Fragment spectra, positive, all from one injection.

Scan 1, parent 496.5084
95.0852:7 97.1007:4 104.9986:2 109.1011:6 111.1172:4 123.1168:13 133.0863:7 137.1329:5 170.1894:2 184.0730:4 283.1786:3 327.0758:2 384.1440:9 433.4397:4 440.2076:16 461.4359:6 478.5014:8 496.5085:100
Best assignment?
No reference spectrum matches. No confident formula. Fragments with one fitting formula: 137.1329 C10H17+, 133.0863 C6H13O3+, 123.1168 C9H15+, 111.1172 C8H15+, 109.1011 C8H13+, 97.1007 C7H13+, 95.0852 C7H11+. Retention time: 2906 s.

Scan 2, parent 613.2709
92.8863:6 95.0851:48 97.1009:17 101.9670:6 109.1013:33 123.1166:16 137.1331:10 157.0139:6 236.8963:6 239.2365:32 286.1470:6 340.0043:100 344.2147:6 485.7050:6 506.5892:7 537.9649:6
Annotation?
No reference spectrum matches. No confident formula. Fragments with one fitting formula: 137.1331 C10H17+, 123.1166 C9H15+, 109.1013 C8H13+, 97.1009 C7H13+, 95.0851 C7H11+. Retention time: 2912 s.

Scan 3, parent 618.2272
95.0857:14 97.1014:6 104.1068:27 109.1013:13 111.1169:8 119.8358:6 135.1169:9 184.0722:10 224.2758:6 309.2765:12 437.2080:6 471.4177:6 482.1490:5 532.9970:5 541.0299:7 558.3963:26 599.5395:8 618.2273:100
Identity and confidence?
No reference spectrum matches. No confident formula. Fragments with one fitting formula: 135.1169 C10H15+, 111.1169 C8H15+, 109.1013 C8H13+, 104.1068 C5H14NO+, 97.1014 C7H13+, 95.0857 C7H11+. Retention time: 2924 s.

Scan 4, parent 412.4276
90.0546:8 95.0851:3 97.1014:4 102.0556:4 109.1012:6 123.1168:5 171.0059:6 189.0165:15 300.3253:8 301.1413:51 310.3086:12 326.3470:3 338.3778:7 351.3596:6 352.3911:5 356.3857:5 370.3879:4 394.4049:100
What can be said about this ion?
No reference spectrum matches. No confident formula. Fragments with one fitting formula: 123.1168 C9H15+, 109.1012 C8H13+, 90.0546 C3H8NO2+. Retention time: 2926 s.

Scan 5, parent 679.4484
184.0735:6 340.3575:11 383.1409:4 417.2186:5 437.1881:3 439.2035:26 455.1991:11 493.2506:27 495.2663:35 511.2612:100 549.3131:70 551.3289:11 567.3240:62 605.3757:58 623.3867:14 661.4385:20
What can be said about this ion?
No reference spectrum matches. No confident formula. Retention time: 2952 s.

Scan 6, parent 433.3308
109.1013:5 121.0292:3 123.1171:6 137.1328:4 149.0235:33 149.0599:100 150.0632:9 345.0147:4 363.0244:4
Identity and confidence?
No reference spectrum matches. No confident formula. Fragments with one fitting formula: 123.1171 C9H15+. Retention time: 2952 s.

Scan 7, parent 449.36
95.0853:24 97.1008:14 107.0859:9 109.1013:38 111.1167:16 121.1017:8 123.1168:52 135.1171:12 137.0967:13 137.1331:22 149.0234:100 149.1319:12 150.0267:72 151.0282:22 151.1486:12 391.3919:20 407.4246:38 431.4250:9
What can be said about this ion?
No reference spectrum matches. No confident formula. Fragments with one fitting formula: 151.1486 C11H19+, 149.1319 C11H17+, 137.1331 C10H17+, 137.0967 C9H13O+, 135.1171 C10H15+, 123.1168 C9H15+, 121.1017 C9H13+, 111.1167 C8H15+, 109.1013 C8H13+, 107.0859 C8H11+, 97.1008 C7H13+, 95.0853 C7H11+. Retention time: 2953 s.

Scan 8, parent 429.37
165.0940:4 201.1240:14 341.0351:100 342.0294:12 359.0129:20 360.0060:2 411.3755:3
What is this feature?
Reads as siloxane background ion. A better scan would help confirm this. (p = 0.93). Retention time: 2965 s.

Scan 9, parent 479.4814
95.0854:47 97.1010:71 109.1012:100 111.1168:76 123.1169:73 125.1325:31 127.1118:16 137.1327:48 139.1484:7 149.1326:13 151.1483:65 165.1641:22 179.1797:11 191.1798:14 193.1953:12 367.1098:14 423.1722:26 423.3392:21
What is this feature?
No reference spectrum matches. No confident formula. Fragments with one fitting formula: 165.1641 C12H21+, 151.1483 C11H19+, 149.1326 C11H17+, 139.1484 C10H19+, 137.1327 C10H17+, 125.1325 C9H17+, 123.1169 C9H15+, 111.1168 C8H15+, 109.1012 C8H13+, 97.1010 C7H13+, 95.0854 C7H11+. Retention time: 2975 s.

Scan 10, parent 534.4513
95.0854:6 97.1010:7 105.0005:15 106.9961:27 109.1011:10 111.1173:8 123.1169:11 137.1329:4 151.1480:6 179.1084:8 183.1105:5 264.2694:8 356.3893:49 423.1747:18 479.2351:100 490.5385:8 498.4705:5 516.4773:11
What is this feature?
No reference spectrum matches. No confident formula. Fragments with one fitting formula: 151.1480 C11H19+, 123.1169 C9H15+, 111.1173 C8H15+, 109.1011 C8H13+, 97.1010 C7H13+, 95.0854 C7H11+. Retention time: 2981 s.

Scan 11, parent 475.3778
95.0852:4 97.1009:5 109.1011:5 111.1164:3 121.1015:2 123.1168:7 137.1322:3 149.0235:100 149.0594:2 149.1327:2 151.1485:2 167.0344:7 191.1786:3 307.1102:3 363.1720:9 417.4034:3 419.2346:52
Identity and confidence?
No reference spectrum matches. No confident formula. Fragments with one fitting formula: 123.1168 C9H15+, 109.1011 C8H13+. Retention time: 2985 s.

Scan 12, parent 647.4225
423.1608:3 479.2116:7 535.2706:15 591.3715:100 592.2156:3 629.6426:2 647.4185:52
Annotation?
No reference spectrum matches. No confident formula. Retention time: 2988 s.

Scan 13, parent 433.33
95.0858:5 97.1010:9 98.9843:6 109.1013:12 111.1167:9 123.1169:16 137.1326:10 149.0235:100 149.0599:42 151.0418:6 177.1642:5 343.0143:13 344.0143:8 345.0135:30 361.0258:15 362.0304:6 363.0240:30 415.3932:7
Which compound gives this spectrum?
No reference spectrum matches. No confident formula. Fragments with one fitting formula: 137.1326 C10H17+, 123.1169 C9H15+, 111.1167 C8H15+, 109.1013 C8H13+, 97.1010 C7H13+. Retention time: 3019 s.

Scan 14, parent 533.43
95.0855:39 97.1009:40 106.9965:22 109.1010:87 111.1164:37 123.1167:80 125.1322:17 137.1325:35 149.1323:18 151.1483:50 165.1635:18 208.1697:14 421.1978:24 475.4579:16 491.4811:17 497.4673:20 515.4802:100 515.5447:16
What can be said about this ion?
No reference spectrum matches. No confident formula. Fragments with one fitting formula: 165.1635 C12H21+, 151.1483 C11H19+, 149.1323 C11H17+, 137.1325 C10H17+, 125.1322 C9H17+, 123.1167 C9H15+, 111.1164 C8H15+, 109.1010 C8H13+, 97.1009 C7H13+, 95.0855 C7H11+. Retention time: 3034 s.

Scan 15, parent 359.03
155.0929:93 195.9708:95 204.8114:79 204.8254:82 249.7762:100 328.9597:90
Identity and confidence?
Reads as inorganic or metal-containing ion. (p = 0.65). Retention time: 3047 s.

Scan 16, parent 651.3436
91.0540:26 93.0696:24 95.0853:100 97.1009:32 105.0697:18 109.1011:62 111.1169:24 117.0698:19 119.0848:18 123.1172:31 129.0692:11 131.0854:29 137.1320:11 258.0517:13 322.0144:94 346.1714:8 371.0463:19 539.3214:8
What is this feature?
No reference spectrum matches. No confident formula. Fragments with one fitting formula: 137.1320 C10H17+, 131.0854 C10H11+, 129.0692 C10H9+, 123.1172 C9H15+, 119.0848 C9H11+, 117.0698 C9H9+, 111.1169 C8H15+, 109.1011 C8H13+, 105.0697 C8H9+, 97.1009 C7H13+, 95.0853 C7H11+, 93.0696 C7H9+, 91.0540 C7H7+. Retention time: 3072 s.

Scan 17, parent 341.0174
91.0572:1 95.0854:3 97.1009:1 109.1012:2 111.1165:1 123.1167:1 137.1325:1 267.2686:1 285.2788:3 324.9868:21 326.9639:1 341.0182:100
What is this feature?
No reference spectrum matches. No confident formula. Fragments with one fitting formula: 123.1167 C9H15+, 109.1012 C8H13+, 97.1009 C7H13+, 95.0854 C7H11+. Retention time: 3080 s.

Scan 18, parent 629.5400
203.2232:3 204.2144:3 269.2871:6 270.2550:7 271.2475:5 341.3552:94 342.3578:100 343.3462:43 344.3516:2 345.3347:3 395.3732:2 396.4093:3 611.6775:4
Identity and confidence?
Best ion formula, uncertain: C41H71O4+. What was isolated is the M+2 isotope of that ion. Retention time: 3083 s.

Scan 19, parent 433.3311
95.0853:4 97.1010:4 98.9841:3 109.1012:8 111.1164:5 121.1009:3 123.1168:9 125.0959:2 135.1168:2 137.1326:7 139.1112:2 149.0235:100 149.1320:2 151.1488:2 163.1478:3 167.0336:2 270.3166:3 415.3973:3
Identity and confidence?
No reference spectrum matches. No confident formula. Fragments with one fitting formula: 137.1326 C10H17+, 123.1168 C9H15+, 109.1012 C8H13+. Retention time: 3091 s.

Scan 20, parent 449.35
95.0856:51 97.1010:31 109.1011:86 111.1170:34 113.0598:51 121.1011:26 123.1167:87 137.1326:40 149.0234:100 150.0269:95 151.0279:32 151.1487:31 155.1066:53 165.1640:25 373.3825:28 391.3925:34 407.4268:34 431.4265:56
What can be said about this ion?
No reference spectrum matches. No confident formula. Fragments with one fitting formula: 165.1640 C12H21+, 151.1487 C11H19+, 137.1326 C10H17+, 123.1167 C9H15+, 121.1011 C9H13+, 113.0598 C6H9O2+, 111.1170 C8H15+, 109.1011 C8H13+, 97.1010 C7H13+, 95.0856 C7H11+. Retention time: 3117 s.

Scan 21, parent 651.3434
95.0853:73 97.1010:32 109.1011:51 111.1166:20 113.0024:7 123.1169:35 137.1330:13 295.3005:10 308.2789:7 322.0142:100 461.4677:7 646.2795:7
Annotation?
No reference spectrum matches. No confident formula. Fragments with one fitting formula: 137.1330 C10H17+, 123.1169 C9H15+, 111.1166 C8H15+, 109.1011 C8H13+, 97.1010 C7H13+, 95.0853 C7H11+. Retention time: 3132 s.

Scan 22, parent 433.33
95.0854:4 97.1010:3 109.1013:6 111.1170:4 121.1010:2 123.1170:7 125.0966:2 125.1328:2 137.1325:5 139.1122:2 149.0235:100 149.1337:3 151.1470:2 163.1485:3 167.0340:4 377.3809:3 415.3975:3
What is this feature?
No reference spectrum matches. No confident formula. Fragments with one fitting formula: 137.1325 C10H17+, 123.1170 C9H15+, 109.1013 C8H13+. Retention time: 3155 s.

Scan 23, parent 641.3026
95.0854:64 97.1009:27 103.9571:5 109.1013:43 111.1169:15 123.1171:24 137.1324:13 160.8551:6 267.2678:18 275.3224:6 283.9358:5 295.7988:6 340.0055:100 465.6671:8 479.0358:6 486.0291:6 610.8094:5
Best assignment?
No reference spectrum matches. No confident formula. Fragments with one fitting formula: 137.1324 C10H17+, 123.1171 C9H15+, 111.1169 C8H15+, 109.1013 C8H13+, 97.1009 C7H13+, 95.0854 C7H11+. Retention time: 3160 s.

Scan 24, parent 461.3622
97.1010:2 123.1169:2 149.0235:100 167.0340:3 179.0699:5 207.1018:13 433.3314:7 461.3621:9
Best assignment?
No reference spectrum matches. No confident formula. Retention time: 3205 s.

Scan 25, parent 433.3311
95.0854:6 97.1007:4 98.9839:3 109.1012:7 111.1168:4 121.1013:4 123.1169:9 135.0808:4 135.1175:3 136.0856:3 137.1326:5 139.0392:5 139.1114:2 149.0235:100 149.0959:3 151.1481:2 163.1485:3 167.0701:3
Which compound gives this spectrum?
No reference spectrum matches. No confident formula. Fragments with one fitting formula: 139.0392 C7H7O3+, 123.1169 C9H15+, 109.1012 C8H13+, 95.0854 C7H11+. Retention time: 3219 s.

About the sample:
Organism or sample type: Homo sapiens
Instrument: LTQ Orbitrap Velos
Time: 36 h
Treatment: mock infection
Extract: MPLEx chloroform phase (lipids)
Method: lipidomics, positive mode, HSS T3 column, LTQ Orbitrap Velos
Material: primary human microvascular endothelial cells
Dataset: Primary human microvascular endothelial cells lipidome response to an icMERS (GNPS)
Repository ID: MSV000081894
